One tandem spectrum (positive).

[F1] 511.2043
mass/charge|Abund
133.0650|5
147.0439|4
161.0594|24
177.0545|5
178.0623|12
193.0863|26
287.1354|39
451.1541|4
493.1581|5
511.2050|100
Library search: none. Formula candidates: C25H32N2NaO8+ 0.37. Retention 3.3 min.

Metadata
Source given for the study: C57BL/6N
Acquired on: Q Exactive
Material: rodent bedding
Method: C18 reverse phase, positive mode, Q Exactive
Time: necropsy
Extract: methanol-water (1:1)
Latitude and longitude as deposited: 42.06 N, 87.67 W
Dataset: ONR Primary - Stool
Accession: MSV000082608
